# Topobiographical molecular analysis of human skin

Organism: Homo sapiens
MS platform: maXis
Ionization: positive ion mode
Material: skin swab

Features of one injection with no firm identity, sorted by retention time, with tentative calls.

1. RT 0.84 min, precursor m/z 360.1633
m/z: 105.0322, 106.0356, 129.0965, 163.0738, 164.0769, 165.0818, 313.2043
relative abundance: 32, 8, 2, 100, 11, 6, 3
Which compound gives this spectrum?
Ion formula probably C16H26NO8+. A better scan would help confirm this.
Fragment ions: m/z 163.0738 C10H11O2+; m/z 105.0322 C7H5O+

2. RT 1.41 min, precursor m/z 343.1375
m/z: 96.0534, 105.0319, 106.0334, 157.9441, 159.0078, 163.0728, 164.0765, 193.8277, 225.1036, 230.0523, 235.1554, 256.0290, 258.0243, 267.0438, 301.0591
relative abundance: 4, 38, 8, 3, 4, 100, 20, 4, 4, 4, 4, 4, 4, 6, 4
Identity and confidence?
Ion formula probably C16H23O8+. Another ion of the same compound would help confirm this.
Fragment ions: m/z 163.0728 C10H11O2+; m/z 105.0319 C7H5O+

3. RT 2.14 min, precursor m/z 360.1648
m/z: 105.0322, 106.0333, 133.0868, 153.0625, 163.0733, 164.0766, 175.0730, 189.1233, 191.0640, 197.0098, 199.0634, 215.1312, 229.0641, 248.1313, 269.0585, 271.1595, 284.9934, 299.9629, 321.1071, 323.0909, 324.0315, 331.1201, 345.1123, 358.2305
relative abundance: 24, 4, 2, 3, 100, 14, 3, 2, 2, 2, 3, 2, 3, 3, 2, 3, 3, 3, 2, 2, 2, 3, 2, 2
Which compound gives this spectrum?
Ion C16H26NO8+, likely [M+NH4]+ of C16H22O8; structure open. A better scan would help confirm this.
Fragment ions: m/z 163.0733 C10H11O2+; m/z 105.0322 C7H5O+

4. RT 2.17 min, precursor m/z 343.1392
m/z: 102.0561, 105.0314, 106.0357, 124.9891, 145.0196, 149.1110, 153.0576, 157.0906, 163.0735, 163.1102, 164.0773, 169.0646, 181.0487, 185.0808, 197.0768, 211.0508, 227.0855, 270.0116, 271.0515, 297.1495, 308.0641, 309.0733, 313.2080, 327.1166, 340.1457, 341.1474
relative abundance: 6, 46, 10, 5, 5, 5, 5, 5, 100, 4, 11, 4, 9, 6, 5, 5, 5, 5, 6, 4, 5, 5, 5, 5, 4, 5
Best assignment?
Ion formula probably C16H23O8+. Another ion of the same compound would help confirm this.
Fragment ions: m/z 185.0808 C9H13O4+; m/z 181.0487 C9H9O4+; m/z 169.0646 C12H9O+; m/z 163.1102 C11H15O+; m/z 163.0735 C10H11O2+; m/z 105.0314 C7H5O+

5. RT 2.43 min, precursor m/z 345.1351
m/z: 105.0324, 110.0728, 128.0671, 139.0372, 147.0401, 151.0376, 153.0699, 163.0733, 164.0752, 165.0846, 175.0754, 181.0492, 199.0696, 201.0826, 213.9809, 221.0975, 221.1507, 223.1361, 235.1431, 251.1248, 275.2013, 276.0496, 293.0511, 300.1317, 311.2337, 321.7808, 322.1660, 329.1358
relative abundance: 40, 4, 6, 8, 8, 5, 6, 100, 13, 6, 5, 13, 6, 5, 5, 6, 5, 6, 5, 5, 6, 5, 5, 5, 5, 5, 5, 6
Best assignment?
Ion formula probably C19H21O6+. A better scan would help confirm this.
Fragment ions: m/z 181.0492 C9H9O4+; m/z 175.0754 C11H11O2+; m/z 163.0733 C10H11O2+; m/z 153.0699 C12H9+; m/z 151.0376 C8H7O3+; m/z 139.0372 C7H7O3+; m/z 105.0324 C7H5O+

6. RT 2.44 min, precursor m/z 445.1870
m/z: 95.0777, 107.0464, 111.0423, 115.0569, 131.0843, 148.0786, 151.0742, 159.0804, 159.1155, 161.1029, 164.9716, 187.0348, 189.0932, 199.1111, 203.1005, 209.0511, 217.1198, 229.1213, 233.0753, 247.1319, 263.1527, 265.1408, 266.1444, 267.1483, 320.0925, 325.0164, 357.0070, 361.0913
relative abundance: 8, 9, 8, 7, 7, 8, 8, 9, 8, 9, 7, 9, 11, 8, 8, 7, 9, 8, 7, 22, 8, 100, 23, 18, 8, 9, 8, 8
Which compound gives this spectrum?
Ion formula probably C22H30NaO8+. A better scan would help confirm this.
Fragment ions: m/z 361.0913 C16H18NaO8+; m/z 233.0753 C11H14NaO4+; m/z 199.1111 C14H15O+; m/z 187.0348 C9H8NaO3+; m/z 159.1155 C12H15+; m/z 159.0804 C11H11O+; m/z 151.0742 C9H11O2+; m/z 107.0464 C5H8NaO+

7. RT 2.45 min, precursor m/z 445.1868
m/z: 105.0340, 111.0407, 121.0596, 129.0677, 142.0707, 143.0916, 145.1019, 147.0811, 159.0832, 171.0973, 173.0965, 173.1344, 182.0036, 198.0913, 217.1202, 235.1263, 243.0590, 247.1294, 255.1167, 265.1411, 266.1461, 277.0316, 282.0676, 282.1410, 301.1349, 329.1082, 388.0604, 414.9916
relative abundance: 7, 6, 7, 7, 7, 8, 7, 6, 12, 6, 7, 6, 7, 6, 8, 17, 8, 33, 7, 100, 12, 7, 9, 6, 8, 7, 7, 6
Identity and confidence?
Ion formula probably C22H30NaO8+. A better scan would help confirm this.
Fragment ions: m/z 243.0590 C12H12NaO4+; m/z 173.0965 C12H13O+; m/z 171.0973 C7H16NaO3+; m/z 147.0811 C10H11O+; m/z 145.1019 C11H13+; m/z 111.0407 C4H8NaO2+; m/z 105.0340 C7H5O+

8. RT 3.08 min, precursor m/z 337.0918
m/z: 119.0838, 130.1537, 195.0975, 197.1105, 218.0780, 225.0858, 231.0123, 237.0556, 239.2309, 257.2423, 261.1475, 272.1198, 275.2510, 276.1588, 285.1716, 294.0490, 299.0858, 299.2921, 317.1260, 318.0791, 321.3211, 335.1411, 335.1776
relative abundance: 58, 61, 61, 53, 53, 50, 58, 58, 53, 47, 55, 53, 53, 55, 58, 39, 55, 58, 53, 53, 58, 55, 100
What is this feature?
Ion formula probably C16H17O8+. Another ion of the same compound would help confirm this.

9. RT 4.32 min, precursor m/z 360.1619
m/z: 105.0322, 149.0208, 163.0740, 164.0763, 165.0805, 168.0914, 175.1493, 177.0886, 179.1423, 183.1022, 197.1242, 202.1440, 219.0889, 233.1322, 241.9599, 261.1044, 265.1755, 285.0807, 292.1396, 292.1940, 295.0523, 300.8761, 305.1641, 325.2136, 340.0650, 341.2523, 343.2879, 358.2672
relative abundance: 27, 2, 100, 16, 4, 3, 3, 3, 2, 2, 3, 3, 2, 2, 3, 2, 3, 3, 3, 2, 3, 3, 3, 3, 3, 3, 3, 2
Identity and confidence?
Ion C16H26NO8+, likely [M+NH4]+ of C16H22O8; structure open. A better scan would help confirm this.
Fragment ions: m/z 163.0740 C10H11O2+; m/z 105.0322 C7H5O+

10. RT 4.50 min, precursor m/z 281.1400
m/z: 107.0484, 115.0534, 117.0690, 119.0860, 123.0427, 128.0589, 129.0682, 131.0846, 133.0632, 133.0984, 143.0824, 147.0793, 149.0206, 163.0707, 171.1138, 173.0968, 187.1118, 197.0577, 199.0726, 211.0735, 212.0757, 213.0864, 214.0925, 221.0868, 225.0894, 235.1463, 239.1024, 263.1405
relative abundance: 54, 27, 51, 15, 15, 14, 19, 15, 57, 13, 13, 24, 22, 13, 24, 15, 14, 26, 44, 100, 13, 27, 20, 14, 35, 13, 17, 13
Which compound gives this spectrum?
Ion formula probably C15H21O5+.
Fragment ions: m/z 211.0735 C14H11O2+; m/z 199.0726 C13H11O2+; m/z 197.0577 C13H9O2+; m/z 187.1118 C13H15O+; m/z 173.0968 C12H13O+; m/z 149.0206 C8H5O3+; m/z 147.0793 C10H11O+; m/z 133.0632 C9H9O+; m/z 131.0846 C10H11+; m/z 129.0682 C10H9+; m/z 123.0427 C7H7O2+; m/z 119.0860 C9H11+; m/z 117.0690 C9H9+; m/z 115.0534 C9H7+; m/z 107.0484 C7H7O+

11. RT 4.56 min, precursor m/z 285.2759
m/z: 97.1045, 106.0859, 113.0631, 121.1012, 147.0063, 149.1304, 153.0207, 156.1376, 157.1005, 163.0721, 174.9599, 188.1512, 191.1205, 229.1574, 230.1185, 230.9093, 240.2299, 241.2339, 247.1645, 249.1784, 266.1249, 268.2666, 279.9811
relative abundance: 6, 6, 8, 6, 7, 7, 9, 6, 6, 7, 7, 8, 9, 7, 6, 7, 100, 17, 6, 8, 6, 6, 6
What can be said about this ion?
Ion formula probably C18H37O2+. A better scan would help confirm this.

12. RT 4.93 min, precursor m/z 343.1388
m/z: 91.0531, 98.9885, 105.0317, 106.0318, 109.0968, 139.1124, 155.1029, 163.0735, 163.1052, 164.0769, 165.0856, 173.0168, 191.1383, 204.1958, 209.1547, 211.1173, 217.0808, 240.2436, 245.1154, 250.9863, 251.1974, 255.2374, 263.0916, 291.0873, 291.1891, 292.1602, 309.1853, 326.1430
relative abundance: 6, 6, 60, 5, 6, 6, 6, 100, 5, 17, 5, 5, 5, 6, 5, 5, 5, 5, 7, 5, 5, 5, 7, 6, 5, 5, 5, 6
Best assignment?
Ion formula probably C16H23O8+.
Structure candidates for C16H22O8 [M+H]+, most likely first: O=C(OCCCOC1OC(CO)C(O)C(O)C1O)c1ccccc1 (in silico), p=10%; none of these, p=90%
Fragment ions: m/z 291.0873 C15H15O6+; m/z 263.0916 C14H15O5+; m/z 245.1154 C15H17O3+; m/z 211.1173 C8H19O6+; m/z 209.1547 C13H21O2+; m/z 163.0735 C10H11O2+; m/z 139.1124 C9H15O+; m/z 105.0317 C7H5O+; m/z 91.0531 C7H7+

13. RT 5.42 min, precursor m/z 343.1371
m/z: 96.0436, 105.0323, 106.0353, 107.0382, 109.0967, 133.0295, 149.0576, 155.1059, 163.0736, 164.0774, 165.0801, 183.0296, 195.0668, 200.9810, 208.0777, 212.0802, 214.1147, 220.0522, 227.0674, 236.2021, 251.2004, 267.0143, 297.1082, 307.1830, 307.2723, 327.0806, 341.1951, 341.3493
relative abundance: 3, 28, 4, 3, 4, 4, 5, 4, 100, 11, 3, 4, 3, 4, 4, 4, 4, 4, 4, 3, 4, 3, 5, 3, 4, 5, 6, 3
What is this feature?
Ion formula probably C16H23O8+.
Structure candidates for C16H22O8 [M+H]+, most likely first: O=C(OCCCOC1OC(CO)C(O)C(O)C1O)c1ccccc1 (in silico), p=10%; none of these, p=90%
Fragment ions: m/z 163.0736 C10H11O2+; m/z 155.1059 C9H15O2+; m/z 149.0576 C9H9O2+; m/z 133.0295 C8H5O2+; m/z 105.0323 C7H5O+

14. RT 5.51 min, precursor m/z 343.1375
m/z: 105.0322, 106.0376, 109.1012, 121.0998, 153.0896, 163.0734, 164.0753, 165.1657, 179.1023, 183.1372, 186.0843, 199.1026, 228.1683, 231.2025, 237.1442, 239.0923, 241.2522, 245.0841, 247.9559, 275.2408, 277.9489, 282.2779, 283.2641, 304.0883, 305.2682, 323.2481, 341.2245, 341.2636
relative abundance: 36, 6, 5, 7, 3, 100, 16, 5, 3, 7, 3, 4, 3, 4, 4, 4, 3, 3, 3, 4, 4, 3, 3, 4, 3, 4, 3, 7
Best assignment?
Ion formula probably C16H23O8+. Another ion of the same compound would help confirm this.
Fragment ions: m/z 183.1372 C11H19O2+; m/z 163.0734 C10H11O2+; m/z 121.0998 C9H13+; m/z 109.1012 C8H13+; m/z 105.0322 C7H5O+

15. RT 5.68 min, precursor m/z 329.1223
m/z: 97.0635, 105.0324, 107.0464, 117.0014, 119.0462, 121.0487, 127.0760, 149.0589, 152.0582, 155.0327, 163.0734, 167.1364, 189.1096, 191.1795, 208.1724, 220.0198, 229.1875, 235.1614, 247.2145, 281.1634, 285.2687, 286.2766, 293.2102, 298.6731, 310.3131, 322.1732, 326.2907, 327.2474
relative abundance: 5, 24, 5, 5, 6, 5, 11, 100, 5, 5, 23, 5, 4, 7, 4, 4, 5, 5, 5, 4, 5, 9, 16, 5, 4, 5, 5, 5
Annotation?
Ion C16H17N4O4+, likely [M+H]+ of C16H16N4O4; structure open. A better scan would help confirm this.
Fragment ions: m/z 163.0734 C10H11O2+; m/z 149.0589 C9H9O2+; m/z 127.0760 C7H11O2+; m/z 119.0462 C3H7N2O3+; m/z 105.0324 C7H5O+; m/z 97.0635 C6H9O+
